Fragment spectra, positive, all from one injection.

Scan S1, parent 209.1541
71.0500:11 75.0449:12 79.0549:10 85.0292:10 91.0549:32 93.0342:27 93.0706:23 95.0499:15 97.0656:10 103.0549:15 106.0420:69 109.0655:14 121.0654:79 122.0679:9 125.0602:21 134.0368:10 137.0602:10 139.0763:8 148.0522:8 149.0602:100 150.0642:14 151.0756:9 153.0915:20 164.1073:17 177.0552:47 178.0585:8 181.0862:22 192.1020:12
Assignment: C13H21O2+; most likely C13H20O2 as [M+H]+. No structure assigned. RT = 6.2 min.
Candidates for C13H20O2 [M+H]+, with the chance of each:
- CC(=O)C=CC12OC1(C)CCCC2(C)C (0.05)
- hydroxy-beta-ionone, CC(=O)C=CC1=C(C)CC(O)CC1(C)C (0.05)
- other (0.90)

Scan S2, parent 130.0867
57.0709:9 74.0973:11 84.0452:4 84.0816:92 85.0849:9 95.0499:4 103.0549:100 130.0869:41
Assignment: C6H12NO2+; most likely C6H11NO2 as [M+H]+. No structure assigned. RT = 6.2 min

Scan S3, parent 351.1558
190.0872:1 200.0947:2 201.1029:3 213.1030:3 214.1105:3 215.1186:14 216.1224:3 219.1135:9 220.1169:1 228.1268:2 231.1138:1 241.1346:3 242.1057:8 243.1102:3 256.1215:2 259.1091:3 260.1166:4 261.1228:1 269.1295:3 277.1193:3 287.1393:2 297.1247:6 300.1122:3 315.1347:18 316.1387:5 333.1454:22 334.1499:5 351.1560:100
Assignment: C17H23N2O6+; most likely C17H22N2O6 as [M+H]+. No structure assigned. RT = 6.2 min

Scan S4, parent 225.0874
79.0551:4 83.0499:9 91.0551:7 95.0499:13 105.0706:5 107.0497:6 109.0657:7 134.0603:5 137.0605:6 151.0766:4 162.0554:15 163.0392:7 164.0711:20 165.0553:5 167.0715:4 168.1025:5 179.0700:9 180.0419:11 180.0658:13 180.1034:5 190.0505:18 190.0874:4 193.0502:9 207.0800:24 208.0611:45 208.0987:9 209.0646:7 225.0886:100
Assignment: C10H13N2O4+; most likely C10H12N2O4 as [M+H]+. No structure assigned. RT = 6.3 min

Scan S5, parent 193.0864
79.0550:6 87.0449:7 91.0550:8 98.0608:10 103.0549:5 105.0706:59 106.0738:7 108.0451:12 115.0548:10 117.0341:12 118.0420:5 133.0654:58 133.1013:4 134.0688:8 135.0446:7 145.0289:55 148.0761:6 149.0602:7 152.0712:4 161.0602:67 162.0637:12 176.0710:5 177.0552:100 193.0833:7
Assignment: Likely Sinapyl alcohol, COc1cc(C=CCO)cc(OC)c1O or a close isomer (C11H14O4, [M+H-H2O]+). RT = 6.3 min.
Candidates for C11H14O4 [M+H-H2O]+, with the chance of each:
- Sinapyl alcohol, COc1cc(C=CCO)cc(OC)c1O (0.25)
- other (0.75)

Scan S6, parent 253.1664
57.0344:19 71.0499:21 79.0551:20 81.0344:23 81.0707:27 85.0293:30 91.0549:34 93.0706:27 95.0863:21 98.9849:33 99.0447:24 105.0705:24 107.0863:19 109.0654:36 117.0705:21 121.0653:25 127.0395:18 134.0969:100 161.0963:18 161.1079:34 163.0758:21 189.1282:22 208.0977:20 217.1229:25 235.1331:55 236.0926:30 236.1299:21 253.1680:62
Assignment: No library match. Candidate ion formulas, none certain: C12H21N4O2+ (score 0.42, explains 73%). Small ions: 161.1079 C10H13N2+, 134.0969 C9H12N+, 93.0706 C7H9+, 91.0549 C7H7+, 81.0707 C6H9+. Commonly read as 91.0549 (benzyl or tropylium), though other structures fit. RT = 6.3 min

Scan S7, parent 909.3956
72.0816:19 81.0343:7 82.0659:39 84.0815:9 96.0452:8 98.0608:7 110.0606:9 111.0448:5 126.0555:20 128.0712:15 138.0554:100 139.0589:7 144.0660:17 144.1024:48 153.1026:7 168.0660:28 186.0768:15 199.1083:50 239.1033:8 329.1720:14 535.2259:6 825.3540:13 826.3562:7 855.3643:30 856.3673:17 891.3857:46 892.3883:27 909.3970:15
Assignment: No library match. Formula: undetermined. Small ions: 168.0660 C8H10NO3+, 144.1024 C7H14NO2+, 138.0554 C7H8NO2+, 126.0555 C6H8NO2+, 82.0659 C5H8N+. RT = 6.3 min

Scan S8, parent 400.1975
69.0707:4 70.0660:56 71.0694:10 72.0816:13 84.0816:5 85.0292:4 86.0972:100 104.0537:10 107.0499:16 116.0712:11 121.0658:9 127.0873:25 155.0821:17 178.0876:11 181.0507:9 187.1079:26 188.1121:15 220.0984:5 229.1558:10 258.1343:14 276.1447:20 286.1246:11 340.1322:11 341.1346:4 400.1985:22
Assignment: C19H30NO8+; most likely C19H29NO8 as [M+H]+. No structure assigned. A better scan would help confirm this. RT = 6.3 min

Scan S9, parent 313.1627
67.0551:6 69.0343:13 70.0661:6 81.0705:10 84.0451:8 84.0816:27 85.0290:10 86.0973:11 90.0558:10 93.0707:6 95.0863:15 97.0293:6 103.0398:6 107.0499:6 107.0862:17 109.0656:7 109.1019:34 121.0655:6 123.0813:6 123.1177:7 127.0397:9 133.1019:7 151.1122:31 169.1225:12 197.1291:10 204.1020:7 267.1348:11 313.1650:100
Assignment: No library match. Formula: undetermined. Small ions: 151.1122 C10H15O+, 109.1019 C8H13+, 107.0862 C8H11+, 95.0863 C7H11+, 84.0816 C5H10N+. Commonly read as 84.0816 (lysine or pipecolate immonium), though other structures fit. RT = 6.3 min

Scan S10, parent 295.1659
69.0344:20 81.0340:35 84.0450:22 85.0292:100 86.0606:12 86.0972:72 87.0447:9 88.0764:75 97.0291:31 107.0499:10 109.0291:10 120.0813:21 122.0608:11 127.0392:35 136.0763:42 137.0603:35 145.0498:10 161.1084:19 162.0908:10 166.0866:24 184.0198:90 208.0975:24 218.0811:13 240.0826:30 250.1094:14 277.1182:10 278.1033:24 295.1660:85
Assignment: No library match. Formula: undetermined. Mass differences fit C2H7N to 250.1094. Small ions: 136.0763 C8H10NO+, 127.0392 C6H7O3+, 88.0764 C4H10NO+, 86.0972 C5H12N+, 85.0292 C4H5O2+. Commonly read as 136.0763 (tyrosine immonium), 86.0972 (leucine or isoleucine immonium), though other structures fit. RT = 6.3 min

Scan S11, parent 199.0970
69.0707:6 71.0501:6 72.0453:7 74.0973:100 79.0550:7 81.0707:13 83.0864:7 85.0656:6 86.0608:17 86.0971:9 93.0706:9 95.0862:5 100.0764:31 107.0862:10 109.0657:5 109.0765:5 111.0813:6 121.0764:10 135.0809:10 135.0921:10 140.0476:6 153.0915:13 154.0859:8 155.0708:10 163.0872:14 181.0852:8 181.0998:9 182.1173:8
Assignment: C10H15O4+; most likely C10H14O4 as [M+H]+. No structure assigned. Much of the strong signal is not assigned to this ion. RT = 6.3 min

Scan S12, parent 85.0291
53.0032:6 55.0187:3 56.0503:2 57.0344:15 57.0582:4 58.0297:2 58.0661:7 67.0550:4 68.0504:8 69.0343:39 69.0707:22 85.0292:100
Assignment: Ion formula probably C4H5O2+. RT = 6.3 min

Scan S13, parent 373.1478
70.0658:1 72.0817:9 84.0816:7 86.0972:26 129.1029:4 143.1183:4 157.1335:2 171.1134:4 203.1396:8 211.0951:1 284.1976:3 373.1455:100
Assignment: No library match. Formula: undetermined. Small ions: 143.1183 C7H15N2O+, 129.1029 C6H13N2O+, 86.0972 C5H12N+, 84.0816 C5H10N+, 72.0817 C4H10N+. Commonly read as 86.0972 (leucine or isoleucine immonium), 84.0816 (lysine or pipecolate immonium), though other structures fit. RT = 6.3 min

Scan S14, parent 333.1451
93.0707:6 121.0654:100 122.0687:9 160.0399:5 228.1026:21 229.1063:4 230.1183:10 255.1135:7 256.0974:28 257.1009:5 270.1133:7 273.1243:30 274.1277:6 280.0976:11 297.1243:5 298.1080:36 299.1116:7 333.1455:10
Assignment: Ion formula probably C17H21N2O5+. RT = 6.3 min

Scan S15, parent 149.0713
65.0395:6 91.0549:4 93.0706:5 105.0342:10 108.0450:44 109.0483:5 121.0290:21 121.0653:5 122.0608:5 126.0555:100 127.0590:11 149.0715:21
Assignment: Ion formula probably C8H9N2O+. RT = 6.3 min

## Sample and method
Species: Cyrtopodium glutiniferum
Acquired on: Q Exactive Plus
Preparation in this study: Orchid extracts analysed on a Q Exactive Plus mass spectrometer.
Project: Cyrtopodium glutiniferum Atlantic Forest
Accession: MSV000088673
